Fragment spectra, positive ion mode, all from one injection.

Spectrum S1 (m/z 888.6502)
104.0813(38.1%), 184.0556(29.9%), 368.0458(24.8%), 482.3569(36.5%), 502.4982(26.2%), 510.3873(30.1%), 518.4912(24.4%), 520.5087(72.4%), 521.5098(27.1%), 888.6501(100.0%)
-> Low-mass fragments fit 104.0813 C3H10N3O+. No formula scored well. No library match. Eluted at 436 s.

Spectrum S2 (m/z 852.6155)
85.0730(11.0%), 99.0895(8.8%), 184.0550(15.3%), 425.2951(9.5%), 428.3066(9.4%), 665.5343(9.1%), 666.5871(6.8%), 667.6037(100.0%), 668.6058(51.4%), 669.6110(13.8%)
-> Best ion formula, uncertain: C48H87NO9P+. Confidence 0.52. Eluted at 464 s.
Peak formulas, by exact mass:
  667.6037 = C45H79O3+ loss of C3H8NO6P

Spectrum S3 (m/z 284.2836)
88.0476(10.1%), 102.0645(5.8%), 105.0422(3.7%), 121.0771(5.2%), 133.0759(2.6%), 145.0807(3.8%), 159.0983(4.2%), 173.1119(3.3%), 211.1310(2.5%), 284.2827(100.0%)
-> No formula scored well. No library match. Eluted at 470 s.

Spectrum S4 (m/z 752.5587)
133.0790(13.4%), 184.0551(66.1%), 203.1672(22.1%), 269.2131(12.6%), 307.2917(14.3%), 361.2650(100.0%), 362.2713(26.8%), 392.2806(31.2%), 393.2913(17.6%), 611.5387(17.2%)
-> Tentatively the lipid PE O-38:5 (C43H78NO7P, [M+H]+). A better scan would help confirm this. Confidence 0.67. Eluted at 494 s.
Peak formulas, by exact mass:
  203.1672 = C14H21N+•
  269.2131 = C19H27N+•
  392.2806 = C23H38NO4+
  611.5387 = C41H71O3+ loss of C2H8NO4P

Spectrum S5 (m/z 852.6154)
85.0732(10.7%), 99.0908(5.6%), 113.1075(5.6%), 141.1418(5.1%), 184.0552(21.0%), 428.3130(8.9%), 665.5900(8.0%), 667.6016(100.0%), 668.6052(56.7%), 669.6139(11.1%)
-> Best ion formula, uncertain: C48H87NO9P+. Confidence 0.52. Eluted at 500 s.
Peak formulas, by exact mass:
  428.3130 = C20H47NO6P+
  667.6016 = C45H79O3+ loss of C3H8NO6P

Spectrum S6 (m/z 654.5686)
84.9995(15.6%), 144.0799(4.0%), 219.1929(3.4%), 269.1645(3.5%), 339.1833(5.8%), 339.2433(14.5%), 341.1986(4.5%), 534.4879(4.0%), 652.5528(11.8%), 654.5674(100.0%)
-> No formula scored well. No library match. Eluted at 514 s.

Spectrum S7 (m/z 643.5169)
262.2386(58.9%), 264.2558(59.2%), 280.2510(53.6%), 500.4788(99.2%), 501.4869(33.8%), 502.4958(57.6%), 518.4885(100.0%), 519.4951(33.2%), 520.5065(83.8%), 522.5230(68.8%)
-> Mass differences fit C2H8NO4P to 502.4958. Tentative formulas, best first: C38H67N4O4+ (score 0.08, explains 68%). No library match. Eluted at 517 s.

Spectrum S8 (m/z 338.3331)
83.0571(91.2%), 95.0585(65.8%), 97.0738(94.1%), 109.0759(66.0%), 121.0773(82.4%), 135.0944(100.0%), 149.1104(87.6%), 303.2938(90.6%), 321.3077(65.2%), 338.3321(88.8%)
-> Low-mass fragments fit 109.0759 C6H9N2+. No formula scored well. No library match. Eluted at 523 s.

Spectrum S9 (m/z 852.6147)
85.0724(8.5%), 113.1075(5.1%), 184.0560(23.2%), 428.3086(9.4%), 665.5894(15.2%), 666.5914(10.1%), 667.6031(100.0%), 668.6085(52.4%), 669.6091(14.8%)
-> Best ion formula, uncertain: C48H87NO9P+. Confidence 0.52. Eluted at 533 s.
Peak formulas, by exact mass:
  667.6031 = C45H79O3+ loss of C3H8NO6P
  668.6085 = C41H83NO3P+ loss of C7H4O6

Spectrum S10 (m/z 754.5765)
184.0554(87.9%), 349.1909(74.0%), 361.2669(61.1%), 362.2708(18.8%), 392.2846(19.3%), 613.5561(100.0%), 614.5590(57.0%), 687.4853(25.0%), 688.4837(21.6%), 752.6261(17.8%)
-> Mass differences fit C2H8NO4P to 613.5561. No formula scored well. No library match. Eluted at 548 s.

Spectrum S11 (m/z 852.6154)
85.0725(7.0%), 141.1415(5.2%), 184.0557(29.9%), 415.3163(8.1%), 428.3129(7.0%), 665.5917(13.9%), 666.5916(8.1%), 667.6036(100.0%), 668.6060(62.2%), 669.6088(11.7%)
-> Best ion formula, uncertain: C48H87NO9P+. Eluted at 577 s.

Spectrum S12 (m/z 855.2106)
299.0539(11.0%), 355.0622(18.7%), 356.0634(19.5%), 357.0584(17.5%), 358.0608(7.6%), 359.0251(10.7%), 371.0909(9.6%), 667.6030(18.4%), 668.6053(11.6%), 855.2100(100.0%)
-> Best ion formula, uncertain: C42H40NaO18+. A better scan would help confirm this. Confidence 0.85. Eluted at 613 s.
Peak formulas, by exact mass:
  299.0539 = C16H11O6+
  355.0622 = C13H16NaO10+
  357.0584 = C16H14NaO8+
  359.0251 = C13H11O12+
  371.0909 = C23H15O5+
  855.2100 = C42H40NaO18+ (precursor)

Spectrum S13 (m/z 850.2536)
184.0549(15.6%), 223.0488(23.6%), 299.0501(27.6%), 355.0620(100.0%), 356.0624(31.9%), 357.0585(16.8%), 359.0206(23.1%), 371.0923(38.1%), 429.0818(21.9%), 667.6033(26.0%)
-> Best ion formula, uncertain: C42H44NO18+. Another ion of the same compound would help confirm this. Confidence 0.74. Eluted at 613 s.
Peak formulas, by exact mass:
  371.0923 = C23H15O5+
  429.0818 = C21H17O10+

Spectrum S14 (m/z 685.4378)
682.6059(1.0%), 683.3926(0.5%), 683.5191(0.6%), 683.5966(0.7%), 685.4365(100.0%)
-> The ion is C42H63NaO4P+. Another ion of the same compound would help confirm this. Eluted at 658 s.

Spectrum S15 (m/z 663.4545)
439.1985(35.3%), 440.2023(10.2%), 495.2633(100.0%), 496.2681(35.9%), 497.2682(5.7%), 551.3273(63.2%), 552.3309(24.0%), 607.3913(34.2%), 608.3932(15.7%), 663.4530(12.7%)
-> The ion is C42H64O4P+. A better scan would help confirm this. Eluted at 662 s.

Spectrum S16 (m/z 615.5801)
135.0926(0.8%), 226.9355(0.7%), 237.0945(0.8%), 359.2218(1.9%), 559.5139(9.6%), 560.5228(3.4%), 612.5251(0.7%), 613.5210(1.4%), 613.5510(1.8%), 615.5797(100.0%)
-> Likely inorganic or metal-containing ion. A better scan would help confirm this. Confidence 0.78. Eluted at 667 s.

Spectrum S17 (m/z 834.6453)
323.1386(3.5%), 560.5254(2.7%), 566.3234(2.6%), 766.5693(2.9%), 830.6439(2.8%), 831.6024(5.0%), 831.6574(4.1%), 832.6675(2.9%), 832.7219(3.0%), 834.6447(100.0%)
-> Best ion formula, uncertain: C47H89NNaO9+. Another ion of the same compound would help confirm this. Eluted at 673 s.

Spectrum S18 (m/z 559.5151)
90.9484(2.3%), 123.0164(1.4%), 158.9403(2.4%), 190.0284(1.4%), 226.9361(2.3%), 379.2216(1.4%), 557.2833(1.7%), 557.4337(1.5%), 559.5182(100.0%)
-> Likely inorganic or metal-containing ion. A better scan would help confirm this. Confidence 0.78. Eluted at 705 s.

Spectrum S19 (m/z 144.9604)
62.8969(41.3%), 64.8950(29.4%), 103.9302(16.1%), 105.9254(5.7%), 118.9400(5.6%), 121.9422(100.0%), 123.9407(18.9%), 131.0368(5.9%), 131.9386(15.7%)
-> Likely inorganic or metal-containing ion. Confidence 0.80. Eluted at 708 s.

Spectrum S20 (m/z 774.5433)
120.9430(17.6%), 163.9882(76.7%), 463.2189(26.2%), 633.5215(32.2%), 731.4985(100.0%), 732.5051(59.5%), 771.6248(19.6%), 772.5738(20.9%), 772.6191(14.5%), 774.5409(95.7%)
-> Tentatively the lipid PE O-38:5 (C43H78NO7P, [M+Na]+). Another ion of the same compound would help confirm this. Confidence 0.69. Eluted at 727 s.
Peak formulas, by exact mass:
  633.5215 = C41H70NaO3+ loss of C2H8NO4P
  731.4985 = C41H73NaO7P+ loss of C2H5N
  732.5051 = C41H74NaO7P+•
  774.5409 = C43H78NNaO7P+ (precursor)

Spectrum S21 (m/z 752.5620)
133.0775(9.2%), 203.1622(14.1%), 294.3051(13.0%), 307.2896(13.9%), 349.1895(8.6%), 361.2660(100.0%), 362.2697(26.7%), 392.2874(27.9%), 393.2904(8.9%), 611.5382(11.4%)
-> Best ion formula, uncertain: C43H79NO7P+. A better scan would help confirm this. Confidence 0.72. Eluted at 729 s.
Peak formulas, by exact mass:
  611.5382 = C41H71O3+ loss of C2H8NO4P

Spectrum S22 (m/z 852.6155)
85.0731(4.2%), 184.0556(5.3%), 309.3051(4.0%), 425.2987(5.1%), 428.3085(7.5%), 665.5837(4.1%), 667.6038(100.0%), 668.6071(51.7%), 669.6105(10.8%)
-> Best ion formula, uncertain: C48H87NO9P+. Confidence 0.52. Eluted at 730 s.
Peak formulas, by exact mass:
  665.5837 = C38H82O6P+ loss of C10H5NO3
  667.6038 = C45H79O3+ loss of C3H8NO6P

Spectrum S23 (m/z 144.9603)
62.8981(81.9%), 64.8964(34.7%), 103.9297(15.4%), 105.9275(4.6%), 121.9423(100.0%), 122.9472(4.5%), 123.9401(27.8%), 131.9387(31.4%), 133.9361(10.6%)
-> Likely inorganic or metal-containing ion. Confidence 0.80. Eluted at 732 s.

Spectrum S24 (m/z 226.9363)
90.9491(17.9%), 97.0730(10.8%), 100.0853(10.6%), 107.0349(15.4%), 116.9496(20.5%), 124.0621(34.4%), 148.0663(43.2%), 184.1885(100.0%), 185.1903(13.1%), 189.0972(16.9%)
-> Likely inorganic or metal-containing ion. A better scan would help confirm this. Confidence 0.78. Eluted at 733 s.

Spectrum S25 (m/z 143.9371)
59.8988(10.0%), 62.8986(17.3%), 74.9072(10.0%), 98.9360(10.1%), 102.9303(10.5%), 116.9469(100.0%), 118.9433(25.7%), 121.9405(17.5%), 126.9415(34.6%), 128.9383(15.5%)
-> Likely inorganic or metal-containing ion. Confidence 0.80. Eluted at 736 s.

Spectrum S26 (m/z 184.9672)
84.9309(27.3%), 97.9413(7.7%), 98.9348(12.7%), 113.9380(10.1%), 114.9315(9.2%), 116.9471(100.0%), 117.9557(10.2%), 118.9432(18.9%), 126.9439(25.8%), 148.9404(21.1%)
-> Likely inorganic or metal-containing ion. Confidence 0.80. Eluted at 738 s.

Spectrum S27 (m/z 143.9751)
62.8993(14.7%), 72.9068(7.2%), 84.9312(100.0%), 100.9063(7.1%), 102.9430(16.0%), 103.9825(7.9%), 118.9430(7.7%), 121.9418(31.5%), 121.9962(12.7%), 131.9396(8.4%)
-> Likely inorganic or metal-containing ion. Confidence 0.80. Eluted at 741 s.

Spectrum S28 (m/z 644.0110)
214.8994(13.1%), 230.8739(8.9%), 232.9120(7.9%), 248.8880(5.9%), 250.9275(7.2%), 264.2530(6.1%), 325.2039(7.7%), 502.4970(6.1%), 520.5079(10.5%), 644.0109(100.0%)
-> Likely inorganic or metal-containing ion. Confidence 0.65. Eluted at 743 s.

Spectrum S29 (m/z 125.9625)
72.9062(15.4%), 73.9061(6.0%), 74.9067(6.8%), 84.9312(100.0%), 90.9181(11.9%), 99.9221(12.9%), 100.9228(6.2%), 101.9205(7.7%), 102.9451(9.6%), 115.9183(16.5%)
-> Likely inorganic or metal-containing ion. Confidence 0.80. Eluted at 743 s.

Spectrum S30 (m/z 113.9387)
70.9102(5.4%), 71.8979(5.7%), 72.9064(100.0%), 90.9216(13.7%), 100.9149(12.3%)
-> Likely inorganic or metal-containing ion. Confidence 0.80. Eluted at 749 s.

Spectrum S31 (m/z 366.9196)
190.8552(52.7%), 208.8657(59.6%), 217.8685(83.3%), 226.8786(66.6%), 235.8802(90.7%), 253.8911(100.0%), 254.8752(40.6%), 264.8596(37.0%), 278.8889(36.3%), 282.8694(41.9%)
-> Likely inorganic or metal-containing ion. Confidence 0.80. Eluted at 750 s.

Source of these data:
Mass spectrometer: maXis
This injection: method: C18 reverse phase, ESI positive, maXis; run type: blank
Project: Sarcophyton coral samples from Palau
Repository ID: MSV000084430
